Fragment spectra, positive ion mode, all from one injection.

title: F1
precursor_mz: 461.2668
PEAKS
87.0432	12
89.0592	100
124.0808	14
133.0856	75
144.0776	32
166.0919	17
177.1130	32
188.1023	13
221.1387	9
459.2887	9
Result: By mass alone: 89.0592 C4H9O2+, 87.0432 C4H7O2+. No formula scored well. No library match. Elutes at 2.6 min.

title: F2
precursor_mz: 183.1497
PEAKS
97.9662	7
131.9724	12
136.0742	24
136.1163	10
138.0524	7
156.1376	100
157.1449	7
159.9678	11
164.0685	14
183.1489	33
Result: Ion C10H19N2O+, likely [M+H]+ of C10H18N2O; structure open. A better scan would help confirm this. Confidence 0.91. Elutes at 2.4 min.
Fragment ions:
- m/z 156.1376 C9H18NO+ (HCN lost)
- m/z 183.1489 precursor

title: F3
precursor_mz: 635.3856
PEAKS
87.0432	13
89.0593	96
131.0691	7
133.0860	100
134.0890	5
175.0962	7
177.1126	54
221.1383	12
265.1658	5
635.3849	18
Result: [M+H]+ of C28H58O15, probably HO-PEG14-OH, OCCOCCOCCOCCOCCOCCOCCOCCOCCOCCOCCOCCOCCOCCO. Confidence 0.81. Elutes at 2.4 min.
Fragment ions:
- m/z 87.0432 C4H7O2+
- m/z 89.0593 C4H9O2+
- m/z 131.0691 C6H11O3+
- m/z 133.0860 C6H13O3+
- m/z 175.0962 C8H15O4+
- m/z 177.1126 C8H17O4+
- m/z 221.1383 C10H21O5+
- m/z 265.1658 C12H25O6+
- m/z 635.3849 precursor
Candidates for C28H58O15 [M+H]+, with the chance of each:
- HO-PEG14-OH, OCCOCCOCCOCCOCCOCCOCCOCCOCCOCCOCCOCCOCCOCCO (0.81)
- something else (0.19)

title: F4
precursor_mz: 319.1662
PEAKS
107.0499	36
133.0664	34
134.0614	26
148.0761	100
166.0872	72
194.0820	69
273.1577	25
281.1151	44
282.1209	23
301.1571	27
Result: Best ion formula, uncertain: C17H23N2O4+. A better scan would help confirm this. Elutes at 2.6 min.

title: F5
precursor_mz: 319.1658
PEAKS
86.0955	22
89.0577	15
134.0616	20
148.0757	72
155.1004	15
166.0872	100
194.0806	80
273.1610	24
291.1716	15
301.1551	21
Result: Best ion formula, uncertain: C17H23N2O4+. Confidence 0.55. Elutes at 2.6 min.
Fragment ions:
- m/z 86.0955 C5H12N+
- m/z 148.0757 C9H10NO+ (C8H13NO3 lost)
- m/z 194.0806 C10H12NO3+ (C7H11NO lost)
- m/z 273.1610 C16H21N2O2+ (CH2O2 lost)
- m/z 291.1716 C16H23N2O3+ (CO lost)
- m/z 301.1551 C17H21N2O3+ (H2O lost)
Candidates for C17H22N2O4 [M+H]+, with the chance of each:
- CCc1c(Cc2[nH]c(C(=O)O)c(C)c2CC)[nH]c(C(=O)O)c1C (0.44)
- something else (0.56)

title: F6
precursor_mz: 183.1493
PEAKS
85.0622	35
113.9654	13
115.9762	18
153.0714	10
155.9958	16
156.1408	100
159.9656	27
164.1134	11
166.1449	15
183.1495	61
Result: Ion formula C10H19N2O+; adduct and structure open. A better scan would help confirm this. Much of the strong signal is not assigned to this ion. Elutes at 2.6 min.

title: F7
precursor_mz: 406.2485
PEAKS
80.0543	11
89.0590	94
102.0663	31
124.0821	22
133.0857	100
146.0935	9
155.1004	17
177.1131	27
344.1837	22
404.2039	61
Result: By mass alone: 89.0590 C4H9O2+. No formula scored well. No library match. Elutes at 2.6 min.

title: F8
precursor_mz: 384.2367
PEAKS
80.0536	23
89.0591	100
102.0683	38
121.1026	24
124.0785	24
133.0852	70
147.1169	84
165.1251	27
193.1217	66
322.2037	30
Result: Best ion formula, uncertain: C20H34NO6+. Confidence 0.68. Elutes at 2.6 min.
Fragment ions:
- m/z 89.0591 C4H9O2+
- m/z 133.0852 C6H13O3+
- m/z 147.1169 C11H15+
- m/z 193.1217 C12H17O2+ (C8H17NO4 lost)

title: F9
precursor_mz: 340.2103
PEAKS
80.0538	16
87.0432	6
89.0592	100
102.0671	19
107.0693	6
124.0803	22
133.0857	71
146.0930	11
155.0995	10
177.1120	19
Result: Best ion formula, uncertain: C18H30NO5+. A better scan would help confirm this. Confidence 0.69. Elutes at 2.5 min.
Fragment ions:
- m/z 87.0432 C4H7O2+
- m/z 107.0693 C4H11O3+

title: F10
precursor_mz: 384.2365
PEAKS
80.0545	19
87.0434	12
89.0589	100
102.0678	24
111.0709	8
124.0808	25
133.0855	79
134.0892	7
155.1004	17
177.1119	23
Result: Best ion formula, uncertain: C20H34NO6+. A better scan would help confirm this. Confidence 0.66. Elutes at 2.5 min.
Fragment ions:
- m/z 87.0434 C4H7O2+
- m/z 89.0589 C4H9O2+
- m/z 133.0855 C6H13O3+
- m/z 177.1119 C8H17O4+

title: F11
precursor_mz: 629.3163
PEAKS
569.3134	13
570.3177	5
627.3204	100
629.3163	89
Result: Best ion formula, uncertain: C26H54KO14+. Another ion of the same compound would help confirm this. Elutes at 2.4 min.

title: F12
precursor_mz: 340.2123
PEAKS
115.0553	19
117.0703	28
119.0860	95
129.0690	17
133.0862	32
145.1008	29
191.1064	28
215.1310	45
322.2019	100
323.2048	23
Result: Ion C18H30NO5+, likely [M+H]+ of C18H29NO5; structure open. Confidence 0.72. Elutes at 2.7 min.
Fragment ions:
- m/z 117.0703 C9H9+
- m/z 119.0860 C9H11+
- m/z 129.0690 C10H9+
- m/z 145.1008 C11H13+ (C7H17NO5 lost)
- m/z 191.1064 C12H15O2+ (C6H15NO3 lost)
- m/z 322.2019 C18H28NO4+ (H2O lost)
Candidates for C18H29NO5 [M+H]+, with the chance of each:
- CCC=CCC1(O)C(=O)CCC1CC(=O)NC(C(=O)O)C(C)CC (0.31)
- something else (0.69)

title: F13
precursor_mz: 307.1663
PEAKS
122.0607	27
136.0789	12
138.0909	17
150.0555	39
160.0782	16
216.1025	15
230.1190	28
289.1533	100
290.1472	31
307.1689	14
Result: Ion C16H23N2O4+, likely [M+H]+ of C16H22N2O4; structure open. Confidence 0.74. Elutes at 2.6 min.
Fragment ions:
- m/z 122.0607 C7H8NO+ (C9H15NO3 lost)
- m/z 138.0909 C8H12NO+ (C8H11NO3 lost)
- m/z 150.0555 C8H8NO2+ (C8H15NO2 lost)
- m/z 216.1025 C13H14NO2+ (C3H9NO2 lost)
- m/z 289.1533 C16H21N2O3+ (H2O lost)

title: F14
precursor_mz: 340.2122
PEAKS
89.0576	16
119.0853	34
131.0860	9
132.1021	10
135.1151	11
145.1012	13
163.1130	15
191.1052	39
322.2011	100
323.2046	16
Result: Best ion formula, uncertain: C18H30NO5+. Confidence 0.61. Elutes at 2.6 min.
Fragment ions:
- m/z 119.0853 C9H11+
- m/z 131.0860 C10H11+
- m/z 132.1021 C6H14NO2+
- m/z 145.1012 C11H13+ (C7H17NO5 lost)
- m/z 191.1052 C12H15O2+ (C6H15NO3 lost)
- m/z 322.2011 C18H28NO4+ (H2O lost)
Candidates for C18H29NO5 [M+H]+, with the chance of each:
- CCC=CCC1(O)C(=O)CCC1CC(=O)NC(C(=O)O)C(C)CC (0.31)
- something else (0.69)

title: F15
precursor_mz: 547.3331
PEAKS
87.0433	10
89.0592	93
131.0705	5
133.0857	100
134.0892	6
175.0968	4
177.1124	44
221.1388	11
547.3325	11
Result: [M+H]+ of C24H50O13, probably dodecaethylene glycol, OCCOCCOCCOCCOCCOCCOCCOCCOCCOCCOCCOCCO. Likely class: Organooxygen compounds. Confidence 0.71. Elutes at 2.4 min.
Fragment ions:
- m/z 87.0433 C4H7O2+
- m/z 89.0592 C4H9O2+
- m/z 131.0705 C6H11O3+
- m/z 133.0857 C6H13O3+
- m/z 175.0968 C8H15O4+
- m/z 177.1124 C8H17O4+
- m/z 221.1388 C10H21O5+
- m/z 547.3325 precursor
Candidates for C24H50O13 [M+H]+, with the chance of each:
- dodecaethylene glycol, OCCOCCOCCOCCOCCOCCOCCOCCOCCOCCOCCOCCO (0.71)
- something else (0.29)

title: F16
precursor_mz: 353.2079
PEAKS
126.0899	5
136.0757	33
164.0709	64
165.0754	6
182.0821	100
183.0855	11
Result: Best ion formula, uncertain: C18H29N2O5+. A better scan would help confirm this. Elutes at 2.7 min.

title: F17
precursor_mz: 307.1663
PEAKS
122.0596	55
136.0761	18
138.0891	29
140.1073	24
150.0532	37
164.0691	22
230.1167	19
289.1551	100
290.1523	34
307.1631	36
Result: Best ion formula, uncertain: C16H23N2O4+. A better scan would help confirm this. Confidence 0.81. Elutes at 2.6 min.
Fragment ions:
- m/z 122.0596 C7H8NO+ (C9H15NO3 lost)
- m/z 136.0761 C8H10NO+ (C8H13NO3 lost)
- m/z 140.1073 C8H14NO+ (C8H9NO3 lost)
- m/z 230.1167 C14H16NO2+ (C2H7NO2 lost)
- m/z 289.1551 C16H21N2O3+ (H2O lost)
- m/z 307.1631 precursor

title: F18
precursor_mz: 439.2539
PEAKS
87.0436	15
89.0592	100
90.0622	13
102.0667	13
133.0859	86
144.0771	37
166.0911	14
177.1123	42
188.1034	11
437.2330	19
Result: By mass alone: 89.0592 C4H9O2+, 87.0436 C4H7O2+. No formula scored well. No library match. Elutes at 2.6 min.

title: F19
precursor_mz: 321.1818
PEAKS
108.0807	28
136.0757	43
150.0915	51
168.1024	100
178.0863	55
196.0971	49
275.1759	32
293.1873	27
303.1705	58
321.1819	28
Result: Ion C17H25N2O4+, likely [M+H]+ of C17H24N2O4; structure open. Confidence 0.90. Elutes at 2.7 min.
Fragment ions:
- m/z 108.0807 C7H10N+
- m/z 136.0757 C8H10NO+ (C9H15NO3 lost)
- m/z 150.0915 C9H12NO+ (C8H13NO3 lost)
- m/z 168.1024 C9H14NO2+ (C8H11NO2 lost)
- m/z 178.0863 C10H12NO2+ (C7H13NO2 lost)
- m/z 196.0971 C10H14NO3+ (C7H11NO lost)
- m/z 275.1759 C16H23N2O2+ (CH2O2 lost)
- m/z 293.1873 C16H25N2O3+ (CO lost)
- m/z 303.1705 C17H23N2O3+ (H2O lost)
- m/z 321.1819 precursor

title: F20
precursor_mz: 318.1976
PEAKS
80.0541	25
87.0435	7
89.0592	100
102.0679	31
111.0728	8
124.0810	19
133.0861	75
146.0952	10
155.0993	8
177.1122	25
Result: By mass alone: 89.0592 C4H9O2+, 87.0435 C4H7O2+. No formula scored well. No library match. Elutes at 2.4 min.

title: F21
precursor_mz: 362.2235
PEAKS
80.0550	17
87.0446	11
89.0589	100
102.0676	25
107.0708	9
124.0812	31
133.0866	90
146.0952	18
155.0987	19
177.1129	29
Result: By mass alone: 133.0866 C6H13O3+, 107.0708 C4H11O3+, 89.0589 C4H9O2+, 87.0446 C4H7O2+. No formula scored well. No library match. Elutes at 2.5 min.

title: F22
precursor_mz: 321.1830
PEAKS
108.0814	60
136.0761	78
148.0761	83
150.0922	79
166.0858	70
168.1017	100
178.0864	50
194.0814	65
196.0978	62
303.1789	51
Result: Best ion formula, uncertain: C17H25N2O4+. A better scan would help confirm this. Confidence 0.70. Elutes at 2.7 min.
Fragment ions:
- m/z 108.0814 C7H10N+
- m/z 136.0761 C8H10NO+ (C9H15NO3 lost)
- m/z 148.0761 C9H10NO+ (C8H15NO3 lost)
- m/z 166.0858 C9H12NO2+ (C8H13NO2 lost)
- m/z 168.1017 C9H14NO2+ (C8H11NO2 lost)
- m/z 178.0864 C10H12NO2+ (C7H13NO2 lost)
- m/z 194.0814 C10H12NO3+ (C7H13NO lost)

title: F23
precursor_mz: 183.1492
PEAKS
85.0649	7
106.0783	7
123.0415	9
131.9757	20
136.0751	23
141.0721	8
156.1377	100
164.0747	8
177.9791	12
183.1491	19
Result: Best ion formula, uncertain: C10H19N2O+. Confidence 0.61. Elutes at 2.3 min.
Fragment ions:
- m/z 85.0649 C5H9O+ (C5H10N2 lost)
- m/z 156.1377 C9H18NO+ (HCN lost)
- m/z 183.1491 precursor

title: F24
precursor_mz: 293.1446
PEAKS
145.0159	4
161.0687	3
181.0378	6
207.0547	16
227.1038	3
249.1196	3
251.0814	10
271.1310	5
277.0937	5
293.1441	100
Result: Reads as calcium adduct ion (CaC10H27N3O2S+). Confidence 0.58. Elutes at 2.4 min.

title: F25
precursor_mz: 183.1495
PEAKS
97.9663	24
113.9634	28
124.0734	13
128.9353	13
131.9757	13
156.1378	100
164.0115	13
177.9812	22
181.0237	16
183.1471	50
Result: Neutral losses: HCN to 156.1378. No formula scored well. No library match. Elutes at 2.5 min.

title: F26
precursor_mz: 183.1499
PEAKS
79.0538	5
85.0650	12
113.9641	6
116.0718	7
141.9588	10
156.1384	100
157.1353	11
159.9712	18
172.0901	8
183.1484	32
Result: Ion C10H19N2O+, likely [M+H]+ of C10H18N2O; structure open. A better scan would help confirm this. Confidence 0.86. Elutes at 2.6 min.
Fragment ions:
- m/z 79.0538 C6H7+ (C4H12N2O lost)
- m/z 85.0650 C5H9O+ (C5H10N2 lost)
- m/z 156.1384 C9H18NO+ (HCN lost)
- m/z 183.1484 precursor

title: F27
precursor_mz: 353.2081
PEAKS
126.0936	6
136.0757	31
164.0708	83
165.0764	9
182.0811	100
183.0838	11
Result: Best ion formula, uncertain: C18H29N2O5+. Confidence 0.71. Elutes at 2.6 min.
Fragment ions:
- m/z 136.0757 C8H10NO+
- m/z 164.0708 C9H10NO2+ (C9H19NO3 lost)
- m/z 182.0811 C9H12NO3+ (C9H17NO2 lost)

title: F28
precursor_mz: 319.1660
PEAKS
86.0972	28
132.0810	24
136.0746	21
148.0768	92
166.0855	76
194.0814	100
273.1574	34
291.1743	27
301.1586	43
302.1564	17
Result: Ion C17H23N2O4+, likely [M+H]+ of C17H22N2O4; structure open. Confidence 0.88. Elutes at 2.6 min.
Fragment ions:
- m/z 86.0972 C5H12N+
- m/z 132.0810 C9H10N+ (C8H13NO4 lost)
- m/z 136.0746 C8H10NO+ (C9H13NO3 lost)
- m/z 166.0855 C9H12NO2+ (C8H11NO2 lost)
- m/z 194.0814 C10H12NO3+ (C7H11NO lost)
- m/z 273.1574 C16H21N2O2+ (CH2O2 lost)

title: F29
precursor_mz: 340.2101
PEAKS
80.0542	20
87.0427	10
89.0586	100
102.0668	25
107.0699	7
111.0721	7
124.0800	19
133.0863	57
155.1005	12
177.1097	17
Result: Best ion formula, uncertain: C18H30NO5+. A better scan would help confirm this. Confidence 0.71. Elutes at 2.5 min.
Fragment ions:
- m/z 107.0699 C4H11O3+

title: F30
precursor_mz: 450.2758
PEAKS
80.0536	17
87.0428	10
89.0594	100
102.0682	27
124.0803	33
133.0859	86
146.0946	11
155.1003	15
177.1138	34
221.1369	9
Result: By mass alone: 89.0594 C4H9O2+, 87.0428 C4H7O2+. No formula scored well. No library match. Elutes at 2.6 min.

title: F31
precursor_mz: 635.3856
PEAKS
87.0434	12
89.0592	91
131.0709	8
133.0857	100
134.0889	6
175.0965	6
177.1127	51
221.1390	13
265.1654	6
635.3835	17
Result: [M+H]+ of C28H58O15, probably HO-PEG14-OH, OCCOCCOCCOCCOCCOCCOCCOCCOCCOCCOCCOCCOCCOCCO. Confidence 0.81. Elutes at 2.5 min.
Fragment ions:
- m/z 87.0434 C4H7O2+
- m/z 89.0592 C4H9O2+
- m/z 131.0709 C6H11O3+
- m/z 133.0857 C6H13O3+
- m/z 175.0965 C8H15O4+
- m/z 177.1127 C8H17O4+
- m/z 221.1390 C10H21O5+
- m/z 265.1654 C12H25O6+
- m/z 635.3835 precursor
Candidates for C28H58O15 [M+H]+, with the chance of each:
- HO-PEG14-OH, OCCOCCOCCOCCOCCOCCOCCOCCOCCOCCOCCOCCOCCOCCO (0.81)
- something else (0.19)

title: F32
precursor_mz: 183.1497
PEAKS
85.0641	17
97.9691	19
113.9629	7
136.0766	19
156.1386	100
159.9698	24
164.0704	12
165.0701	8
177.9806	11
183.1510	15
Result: Ion C10H19N2O+, likely [M+H]+ of C10H18N2O; structure open. A better scan would help confirm this. Confidence 0.86. Elutes at 2.4 min.
Fragment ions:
- m/z 85.0641 C5H9O+ (C5H10N2 lost)
- m/z 156.1386 C9H18NO+ (HCN lost)
- m/z 183.1510 precursor

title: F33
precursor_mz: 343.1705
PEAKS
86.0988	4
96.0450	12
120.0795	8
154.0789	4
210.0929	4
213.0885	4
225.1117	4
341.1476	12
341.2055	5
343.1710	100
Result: By mass alone: 96.0450 C5H6NO+. No formula scored well. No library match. Elutes at 2.7 min.

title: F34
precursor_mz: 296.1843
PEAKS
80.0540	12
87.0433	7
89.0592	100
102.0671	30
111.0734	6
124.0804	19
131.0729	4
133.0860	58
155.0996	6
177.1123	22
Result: By mass alone: 133.0860 C6H13O3+, 89.0592 C4H9O2+, 87.0433 C4H7O2+. Tentative formulas, best first: C16H26NO4+ (58% of fragment height). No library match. Elutes at 2.4 min.

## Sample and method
Species: Homo sapiens
Acquired on: maXis
Preparation in this study: Fecal swabs extracted in 90% ethanol with sonication, dried and resuspended; reverse-phase C18 UHPLC with water/acetonitrile and 0.1% formic acid, Bruker Impact HD qTOF, data-dependent MS/MS.
Material: feces (swab extract)
Extract: 90% ethanol
Title: AMG 500 09202016
Keywords: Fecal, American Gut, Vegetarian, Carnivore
